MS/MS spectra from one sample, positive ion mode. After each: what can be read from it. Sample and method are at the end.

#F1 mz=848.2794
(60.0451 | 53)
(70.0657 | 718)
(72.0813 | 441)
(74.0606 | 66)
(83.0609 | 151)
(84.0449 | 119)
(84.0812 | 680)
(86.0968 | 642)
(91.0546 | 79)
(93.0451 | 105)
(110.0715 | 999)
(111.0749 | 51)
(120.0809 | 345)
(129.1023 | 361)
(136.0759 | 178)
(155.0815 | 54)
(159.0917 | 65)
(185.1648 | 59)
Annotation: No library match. No formula scored well. Small ions: 159.0917 C10H11N2+, 120.0809 C8H10N+, 110.0715 C5H8N3+, 93.0451 C5H5N2+, 91.0546 C7H7+, 86.0968 C5H12N+, 84.0812 C5H10N+, 84.0449 C4H6NO+, 83.0609 C4H7N2+, 74.0606 C3H8NO+, 72.0813 C4H10N+, 70.0657 C4H8N+, 60.0451 C2H6NO+. Commonly read as 120.0809 (phenylalanine immonium), 110.0715 (histidine immonium), 86.0968 (leucine or isoleucine immonium), though other structures fit. tR 6.0 min.

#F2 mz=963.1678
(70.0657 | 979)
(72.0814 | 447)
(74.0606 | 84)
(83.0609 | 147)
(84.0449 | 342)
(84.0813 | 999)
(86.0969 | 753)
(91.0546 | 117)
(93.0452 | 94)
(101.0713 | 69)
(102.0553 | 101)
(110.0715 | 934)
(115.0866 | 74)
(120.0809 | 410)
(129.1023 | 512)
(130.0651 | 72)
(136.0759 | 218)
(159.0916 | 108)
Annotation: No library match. No formula scored well. Small ions: 159.0916 C10H11N2+, 130.0651 C9H8N+, 120.0809 C8H10N+, 115.0866 C5H11N2O+, 110.0715 C5H8N3+, 102.0553 C4H8NO2+, 101.0713 C4H9N2O+, 93.0452 C5H5N2+, 91.0546 C7H7+, 86.0969 C5H12N+, 84.0813 C5H10N+, 84.0449 C4H6NO+, 83.0609 C4H7N2+, 74.0606 C3H8NO+, 72.0814 C4H10N+, 70.0657 C4H8N+. Commonly read as 120.0809 (phenylalanine immonium), 110.0715 (histidine immonium), 86.0969 (leucine or isoleucine immonium), though other structures fit. tR 6.0 min.

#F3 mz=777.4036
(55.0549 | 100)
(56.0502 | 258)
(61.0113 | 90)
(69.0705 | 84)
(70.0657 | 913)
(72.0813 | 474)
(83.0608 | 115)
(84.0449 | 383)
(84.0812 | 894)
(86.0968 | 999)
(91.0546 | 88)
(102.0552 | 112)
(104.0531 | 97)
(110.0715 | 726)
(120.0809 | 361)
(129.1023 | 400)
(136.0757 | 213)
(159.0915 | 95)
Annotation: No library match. No formula scored well. Small ions: 159.0915 C10H11N2+, 120.0809 C8H10N+, 110.0715 C5H8N3+, 102.0552 C4H8NO2+, 91.0546 C7H7+, 86.0968 C5H12N+, 84.0812 C5H10N+, 84.0449 C4H6NO+, 83.0608 C4H7N2+, 72.0813 C4H10N+, 70.0657 C4H8N+, 69.0705 C5H9+, 56.0502 C3H6N+, 55.0549 C4H7+. Commonly read as 120.0809 (phenylalanine immonium), 110.0715 (histidine immonium), 86.0968 (leucine or isoleucine immonium), though other structures fit. tR 6.0 min.

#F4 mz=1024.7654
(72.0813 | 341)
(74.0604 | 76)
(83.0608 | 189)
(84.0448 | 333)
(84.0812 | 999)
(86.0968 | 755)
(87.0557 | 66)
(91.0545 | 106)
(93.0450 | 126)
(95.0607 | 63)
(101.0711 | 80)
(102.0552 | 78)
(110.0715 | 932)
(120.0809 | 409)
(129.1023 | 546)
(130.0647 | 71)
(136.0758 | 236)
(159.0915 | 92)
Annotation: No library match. No formula scored well. Small ions: 159.0915 C10H11N2+, 130.0647 C9H8N+, 120.0809 C8H10N+, 110.0715 C5H8N3+, 102.0552 C4H8NO2+, 101.0711 C4H9N2O+, 95.0607 C5H7N2+, 93.0450 C5H5N2+, 91.0545 C7H7+, 87.0557 C3H7N2O+, 86.0968 C5H12N+, 84.0812 C5H10N+, 84.0448 C4H6NO+, 83.0608 C4H7N2+, 74.0604 C3H8NO+, 72.0813 C4H10N+. Commonly read as 120.0809 (phenylalanine immonium), 110.0715 (histidine immonium), 86.0968 (leucine or isoleucine immonium), though other structures fit. tR 6.0 min.

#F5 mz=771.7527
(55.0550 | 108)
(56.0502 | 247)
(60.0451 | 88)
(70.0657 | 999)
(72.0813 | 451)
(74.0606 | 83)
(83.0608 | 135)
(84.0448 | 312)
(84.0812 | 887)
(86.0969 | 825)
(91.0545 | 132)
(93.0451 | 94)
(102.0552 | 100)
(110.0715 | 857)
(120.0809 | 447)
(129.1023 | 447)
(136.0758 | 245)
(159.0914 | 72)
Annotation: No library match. No formula scored well. Small ions: 159.0914 C10H11N2+, 120.0809 C8H10N+, 110.0715 C5H8N3+, 102.0552 C4H8NO2+, 93.0451 C5H5N2+, 91.0545 C7H7+, 86.0969 C5H12N+, 84.0812 C5H10N+, 84.0448 C4H6NO+, 83.0608 C4H7N2+, 74.0606 C3H8NO+, 72.0813 C4H10N+, 70.0657 C4H8N+, 60.0451 C2H6NO+, 56.0502 C3H6N+, 55.0550 C4H7+. Commonly read as 120.0809 (phenylalanine immonium), 110.0715 (histidine immonium), 86.0969 (leucine or isoleucine immonium), though other structures fit. tR 6.0 min.

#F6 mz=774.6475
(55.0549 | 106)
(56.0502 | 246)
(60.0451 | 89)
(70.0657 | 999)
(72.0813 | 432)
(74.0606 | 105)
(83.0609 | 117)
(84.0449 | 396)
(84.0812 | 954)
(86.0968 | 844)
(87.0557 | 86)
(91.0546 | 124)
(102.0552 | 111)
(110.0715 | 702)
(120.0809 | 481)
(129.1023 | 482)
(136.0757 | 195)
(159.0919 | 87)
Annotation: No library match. No formula scored well. Small ions: 159.0919 C10H11N2+, 120.0809 C8H10N+, 110.0715 C5H8N3+, 102.0552 C4H8NO2+, 91.0546 C7H7+, 87.0557 C3H7N2O+, 86.0968 C5H12N+, 84.0812 C5H10N+, 84.0449 C4H6NO+, 83.0609 C4H7N2+, 74.0606 C3H8NO+, 72.0813 C4H10N+, 70.0657 C4H8N+, 60.0451 C2H6NO+, 56.0502 C3H6N+, 55.0549 C4H7+. Commonly read as 120.0809 (phenylalanine immonium), 110.0715 (histidine immonium), 86.0968 (leucine or isoleucine immonium), though other structures fit. tR 6.0 min.

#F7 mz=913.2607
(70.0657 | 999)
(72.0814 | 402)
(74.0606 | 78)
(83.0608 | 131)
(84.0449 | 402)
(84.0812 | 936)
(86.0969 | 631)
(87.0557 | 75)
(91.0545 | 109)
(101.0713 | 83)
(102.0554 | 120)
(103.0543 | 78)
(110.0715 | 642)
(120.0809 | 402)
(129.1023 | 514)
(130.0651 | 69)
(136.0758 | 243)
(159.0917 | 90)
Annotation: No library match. No formula scored well. Small ions: 159.0917 C10H11N2+, 130.0651 C9H8N+, 120.0809 C8H10N+, 110.0715 C5H8N3+, 103.0543 C8H7+, 102.0554 C4H8NO2+, 101.0713 C4H9N2O+, 91.0545 C7H7+, 87.0557 C3H7N2O+, 86.0969 C5H12N+, 84.0812 C5H10N+, 84.0449 C4H6NO+, 83.0608 C4H7N2+, 74.0606 C3H8NO+, 72.0814 C4H10N+, 70.0657 C4H8N+. Commonly read as 120.0809 (phenylalanine immonium), 110.0715 (histidine immonium), 86.0969 (leucine or isoleucine immonium), though other structures fit. tR 6.0 min.

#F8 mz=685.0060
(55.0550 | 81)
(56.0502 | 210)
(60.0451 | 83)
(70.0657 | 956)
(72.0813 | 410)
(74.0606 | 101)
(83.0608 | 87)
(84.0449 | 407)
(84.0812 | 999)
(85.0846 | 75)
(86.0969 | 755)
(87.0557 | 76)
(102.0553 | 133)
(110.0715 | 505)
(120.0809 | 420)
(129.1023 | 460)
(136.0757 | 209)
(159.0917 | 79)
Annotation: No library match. No formula scored well. Small ions: 159.0917 C10H11N2+, 120.0809 C8H10N+, 110.0715 C5H8N3+, 102.0553 C4H8NO2+, 87.0557 C3H7N2O+, 86.0969 C5H12N+, 84.0812 C5H10N+, 84.0449 C4H6NO+, 83.0608 C4H7N2+, 74.0606 C3H8NO+, 72.0813 C4H10N+, 70.0657 C4H8N+, 60.0451 C2H6NO+, 56.0502 C3H6N+, 55.0550 C4H7+. Commonly read as 120.0809 (phenylalanine immonium), 110.0715 (histidine immonium), 86.0969 (leucine or isoleucine immonium), though other structures fit. tR 6.1 min.

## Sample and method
Mass spectrometer: Q Exactive Plus
Preparation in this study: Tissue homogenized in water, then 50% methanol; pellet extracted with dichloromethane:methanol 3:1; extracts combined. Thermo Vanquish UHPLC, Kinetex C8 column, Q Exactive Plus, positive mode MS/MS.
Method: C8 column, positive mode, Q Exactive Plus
Run type: pooled QC
Dataset: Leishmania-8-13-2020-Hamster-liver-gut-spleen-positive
